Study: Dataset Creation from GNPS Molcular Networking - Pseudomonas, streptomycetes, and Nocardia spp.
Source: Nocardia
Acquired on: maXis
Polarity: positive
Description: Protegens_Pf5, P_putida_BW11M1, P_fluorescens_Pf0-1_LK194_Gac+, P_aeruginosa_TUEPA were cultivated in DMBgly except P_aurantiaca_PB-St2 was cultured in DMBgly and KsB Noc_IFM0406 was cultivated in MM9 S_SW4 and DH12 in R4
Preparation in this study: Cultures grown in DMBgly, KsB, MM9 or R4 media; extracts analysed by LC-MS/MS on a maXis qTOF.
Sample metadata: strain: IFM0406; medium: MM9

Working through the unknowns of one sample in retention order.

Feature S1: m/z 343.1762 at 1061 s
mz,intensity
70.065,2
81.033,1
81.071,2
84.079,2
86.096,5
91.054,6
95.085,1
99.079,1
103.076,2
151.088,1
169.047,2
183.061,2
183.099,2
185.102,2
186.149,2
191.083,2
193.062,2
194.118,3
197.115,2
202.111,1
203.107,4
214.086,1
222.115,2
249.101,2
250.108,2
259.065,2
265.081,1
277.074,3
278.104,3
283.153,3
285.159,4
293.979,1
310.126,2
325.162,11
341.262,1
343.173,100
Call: Losses from the precursor: H2O to 325.162, C2H4O2 to 283.153, C6H10O4 to 197.115. Small ions: 95.085 C7H11+, 91.054 C7H7+, 86.096 C5H12N+, 81.071 C6H9+, 70.065 C4H8N+. Often a marker: 91.054 (benzyl or tropylium), 86.096 (leucine or isoleucine immonium), 70.065 (proline immonium); isomers are possible. No formula scored well. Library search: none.

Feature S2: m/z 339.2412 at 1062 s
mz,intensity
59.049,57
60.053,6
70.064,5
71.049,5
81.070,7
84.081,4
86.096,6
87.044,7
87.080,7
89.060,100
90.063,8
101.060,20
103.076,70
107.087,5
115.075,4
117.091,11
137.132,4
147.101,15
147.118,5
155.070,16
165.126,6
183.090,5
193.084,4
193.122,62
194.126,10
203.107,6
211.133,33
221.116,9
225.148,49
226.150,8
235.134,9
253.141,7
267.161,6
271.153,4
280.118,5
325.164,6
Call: Small ions: 89.060 C4H9O2+, 87.044 C4H7O2+, 86.096 C5H12N+, 81.070 C6H9+, 70.064 C4H8N+, 59.049 C3H7O+. Often a marker: 89.060 (polyethylene glycol unit); isomers are possible. Tentative formulas, best first: C16H35O7+ (score 0.22, explains 63%); C17H31N4O3+ (score 0.17, explains 87%). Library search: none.

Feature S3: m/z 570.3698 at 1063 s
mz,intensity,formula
71.049,12,C4H7O+
85.028,24,C4H5O2+
129.055,11,C6H9O3+
187.149,7,C14H19+
189.164,6,C14H21+
199.148,6,C15H19+
200.128,12,C10H18NO3+
201.163,9,C15H21+
205.159,16,C14H21O+
240.124,5,C12H18NO4+
241.196,5,C18H25+
255.212,7,C19H27+
273.222,5,C19H29O+
283.242,5,C21H31+
293.226,9,C22H29+
295.152,7,C16H23O5+
299.183,6,C16H27O5+
312.270,5,C22H34N+
328.265,11,C22H34NO+
339.233,11,
356.259,17,
357.263,4,
360.290,20,C23H38NO2+
361.293,6,
374.270,60,C23H36NO3+
375.273,18,
388.285,29,C24H38NO3+
389.288,8,
392.281,21,C23H38NO4+
393.283,5,
406.296,100,C24H40NO4+
407.299,28,
424.306,66,C24H42NO5+
425.310,19,
516.333,5,C30H46NO6+ loss of 3 H2O
570.364,9,precursor
Call: [M+H]+ of C30H51NO9; a weak lead is Brasilicardin C, COC(CC1C(C)=CCC2C1(C)CCC1C(C)(C)C(O)C(OC3OC(C)C(O)C(O)C3O)CC12C)C(N)C(=O)O or something close to it. Confidence 0.50.

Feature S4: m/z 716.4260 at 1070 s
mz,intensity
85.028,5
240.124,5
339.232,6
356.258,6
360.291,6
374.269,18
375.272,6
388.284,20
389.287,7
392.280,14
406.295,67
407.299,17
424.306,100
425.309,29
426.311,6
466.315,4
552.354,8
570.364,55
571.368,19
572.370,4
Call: Losses from the precursor: C6H10O4 to 570.364. Tentative formulas, best first: C36H62NO13+ (score 0.18, explains 100%). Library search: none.

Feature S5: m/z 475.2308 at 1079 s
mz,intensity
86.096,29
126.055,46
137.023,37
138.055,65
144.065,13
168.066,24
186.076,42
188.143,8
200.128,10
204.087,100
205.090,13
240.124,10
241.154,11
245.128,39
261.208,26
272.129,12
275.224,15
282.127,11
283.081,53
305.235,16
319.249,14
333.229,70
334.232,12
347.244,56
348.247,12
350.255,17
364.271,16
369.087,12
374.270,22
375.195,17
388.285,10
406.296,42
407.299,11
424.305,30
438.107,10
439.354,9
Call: Small ions: 168.066 C8H10NO3+, 144.065 C6H10NO3+, 86.096 C5H12N+. Often a marker: 86.096 (leucine or isoleucine immonium); isomers are possible. No formula scored well. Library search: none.

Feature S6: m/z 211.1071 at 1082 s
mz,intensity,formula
59.049,6,C3H7O+
60.044,10,C2H6NO+
69.070,6,C5H9+
70.065,57,C4H8N+
72.044,7,C3H6NO+
72.081,45,C4H10N+
73.064,16,C4H9O+
79.054,5,C6H7+
84.081,8,C5H10N+
84.960,11,
86.096,34,C5H12N+
91.054,20,C7H7+
95.049,5,C6H7O+
95.087,8,C7H11+
98.060,34,C5H8NO+
100.993,7,
108.081,39,C7H10N+
109.078,7,
110.096,10,C7H12N+
114.091,7,C6H12NO+ loss of C2H4NNaO2
125.071,11,C6H9N2O+ loss of C2H7NaO2
136.077,11,C8H10NO+ loss of H6NNaO2
138.128,10,
140.143,13,
154.085,33,C8H12NO2+ loss of H4NNaO
165.002,6,
177.996,6,
181.075,20,
182.084,100,
183.088,16,
183.150,17,
194.117,5,
195.093,7,
196.008,9,
196.073,5,
209.107,8,
Call: Ion formula probably C8H16N2NaO3+. The call may need more than this one scan. Confidence 0.58.

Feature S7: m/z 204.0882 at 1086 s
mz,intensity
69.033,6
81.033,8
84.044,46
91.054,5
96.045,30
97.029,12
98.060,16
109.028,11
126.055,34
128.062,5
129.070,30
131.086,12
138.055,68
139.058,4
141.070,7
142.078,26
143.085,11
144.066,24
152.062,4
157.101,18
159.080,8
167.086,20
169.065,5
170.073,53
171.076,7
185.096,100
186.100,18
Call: The ion is C8H14NO5+. Much of the strong signal is not assigned to this ion.

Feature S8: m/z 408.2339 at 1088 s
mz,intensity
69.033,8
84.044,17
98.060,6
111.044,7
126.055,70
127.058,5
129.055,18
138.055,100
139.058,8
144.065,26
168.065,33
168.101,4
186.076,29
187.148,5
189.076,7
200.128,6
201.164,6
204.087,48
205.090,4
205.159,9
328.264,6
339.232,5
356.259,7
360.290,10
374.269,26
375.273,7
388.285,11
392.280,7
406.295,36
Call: Small ions: 144.065 C6H10NO3+, 84.044 C4H6NO+. Often a marker: 84.044 (glutamate or glutamine fragment); isomers are possible. No formula scored well. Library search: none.

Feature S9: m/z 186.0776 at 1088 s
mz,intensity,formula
86.096,100,C5H12N+ loss of C3O4
96.045,10,C5H6NO+ loss of C3H6O3
98.060,6,C5H8NO+ loss of C3H4O3
129.070,10,
138.055,11,C7H8NO2+ loss of CH4O2
141.070,5,
142.077,17,
144.066,5,C6H10NO3+ loss of C2H2O
152.062,5,
157.102,5,
167.086,6,
170.073,14,
Call: Ion C8H12NO4+, likely [M+H]+ of C8H11NO4; structure open. Confidence 0.83.

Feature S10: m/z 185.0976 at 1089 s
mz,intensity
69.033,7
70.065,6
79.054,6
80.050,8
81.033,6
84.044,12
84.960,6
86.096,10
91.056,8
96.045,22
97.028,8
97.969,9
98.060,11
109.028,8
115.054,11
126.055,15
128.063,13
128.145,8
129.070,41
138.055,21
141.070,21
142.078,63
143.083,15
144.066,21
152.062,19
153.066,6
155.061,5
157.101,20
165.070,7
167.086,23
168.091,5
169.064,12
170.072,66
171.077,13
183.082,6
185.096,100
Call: Losses from the precursor: H2O to 167.086, CO to 157.101. Small ions: 157.101 C12H13+, 141.070 C11H9+, 129.070 C10H9+, 115.054 C9H7+, 79.054 C6H7+. No formula scored well. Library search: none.

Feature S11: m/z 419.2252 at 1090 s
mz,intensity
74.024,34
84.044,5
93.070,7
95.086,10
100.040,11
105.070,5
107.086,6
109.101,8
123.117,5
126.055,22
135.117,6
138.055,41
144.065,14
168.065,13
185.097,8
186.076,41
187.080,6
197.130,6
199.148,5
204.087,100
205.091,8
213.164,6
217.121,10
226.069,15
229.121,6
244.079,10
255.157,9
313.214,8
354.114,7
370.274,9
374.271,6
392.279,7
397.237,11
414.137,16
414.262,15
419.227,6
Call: Small ions: 144.065 C6H10NO3+, 135.117 C10H15+, 109.101 C8H13+, 107.086 C8H11+, 100.040 C4H6NO2+, 95.086 C7H11+, 93.070 C7H9+, 84.044 C4H6NO+, 74.024 C2H4NO2+. Tentative formulas, best first: C19H35N2O6S+ (score 0.12, explains 79%). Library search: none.

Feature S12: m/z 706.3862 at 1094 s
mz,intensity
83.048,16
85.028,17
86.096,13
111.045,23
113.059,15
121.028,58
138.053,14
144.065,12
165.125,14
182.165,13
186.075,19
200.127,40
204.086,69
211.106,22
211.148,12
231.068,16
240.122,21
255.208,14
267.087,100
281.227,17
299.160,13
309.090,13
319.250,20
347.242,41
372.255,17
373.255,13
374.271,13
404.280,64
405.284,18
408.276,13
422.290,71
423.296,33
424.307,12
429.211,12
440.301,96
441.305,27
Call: Small ions: 144.065 C6H10NO3+, 111.045 C6H7O2+, 86.096 C5H12N+, 85.028 C4H5O2+. Tentative formulas, best first: C37H56NO12+ (score 0.16, explains 96%). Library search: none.

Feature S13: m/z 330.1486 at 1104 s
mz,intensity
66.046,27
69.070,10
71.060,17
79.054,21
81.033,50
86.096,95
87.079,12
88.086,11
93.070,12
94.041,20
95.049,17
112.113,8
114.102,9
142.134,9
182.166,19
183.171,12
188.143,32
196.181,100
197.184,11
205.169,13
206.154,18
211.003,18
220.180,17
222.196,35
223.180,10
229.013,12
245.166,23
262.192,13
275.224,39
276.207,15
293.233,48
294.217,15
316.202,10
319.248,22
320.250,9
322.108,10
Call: Small ions: 112.113 C7H14N+, 93.070 C7H9+, 88.086 C3H10N3+, 86.096 C5H12N+, 79.054 C6H7+, 71.060 C3H7N2+, 69.070 C5H9+. Often a marker: 86.096 (leucine or isoleucine immonium); isomers are possible. No formula scored well. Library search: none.

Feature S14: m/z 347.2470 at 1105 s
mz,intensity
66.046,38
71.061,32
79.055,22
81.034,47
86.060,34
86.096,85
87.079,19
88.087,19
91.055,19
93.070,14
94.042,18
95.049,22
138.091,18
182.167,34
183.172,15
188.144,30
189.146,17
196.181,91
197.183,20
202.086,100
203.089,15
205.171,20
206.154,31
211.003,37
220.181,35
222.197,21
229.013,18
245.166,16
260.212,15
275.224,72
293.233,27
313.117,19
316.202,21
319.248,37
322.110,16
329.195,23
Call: Losses from the precursor: CO to 319.248, CH5N to 316.202. Small ions: 93.070 C7H9+, 91.055 C7H7+, 88.087 C3H10N3+, 86.096 C5H12N+, 86.060 C4H8NO+, 79.055 C6H7+, 71.061 C3H7N2+. Often a marker: 91.055 (benzyl or tropylium), 86.096 (leucine or isoleucine immonium); isomers are possible. Tentative formulas, best first: C19H31N4O2+ (score 0.14, explains 91%). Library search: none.

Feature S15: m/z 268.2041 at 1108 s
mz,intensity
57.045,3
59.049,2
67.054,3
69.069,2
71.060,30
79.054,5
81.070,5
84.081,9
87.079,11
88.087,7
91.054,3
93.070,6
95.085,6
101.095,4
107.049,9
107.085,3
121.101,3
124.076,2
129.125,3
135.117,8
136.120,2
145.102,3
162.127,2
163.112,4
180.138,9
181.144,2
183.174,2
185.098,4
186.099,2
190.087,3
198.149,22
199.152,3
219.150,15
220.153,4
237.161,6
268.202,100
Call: Losses from the precursor: CH5N to 237.161. Small ions: 145.102 C11H13+, 135.117 C10H15+, 121.101 C9H13+, 107.085 C8H11+, 95.085 C7H11+, 93.070 C7H9+, 91.054 C7H7+, 84.081 C5H10N+, 81.070 C6H9+, 79.054 C6H7+, 69.069 C5H9+, 67.054 C5H7+, 59.049 C3H7O+, 57.045 C2H5N2+. Often a marker: 84.081 (lysine or pipecolate immonium); isomers are possible. Tentative formulas, best first: C14H26N3O2+ (score 0.26, explains 93%). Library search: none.

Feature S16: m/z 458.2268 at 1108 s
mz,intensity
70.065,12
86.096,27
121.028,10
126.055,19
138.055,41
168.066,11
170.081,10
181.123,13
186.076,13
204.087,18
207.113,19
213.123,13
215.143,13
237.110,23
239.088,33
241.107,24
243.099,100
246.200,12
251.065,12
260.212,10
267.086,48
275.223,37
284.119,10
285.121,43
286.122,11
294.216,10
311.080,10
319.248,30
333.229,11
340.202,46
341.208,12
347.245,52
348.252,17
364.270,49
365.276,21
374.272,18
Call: Small ions: 86.096 C5H12N+, 70.065 C4H8N+. Often a marker: 86.096 (leucine or isoleucine immonium); isomers are possible. No formula scored well. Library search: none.
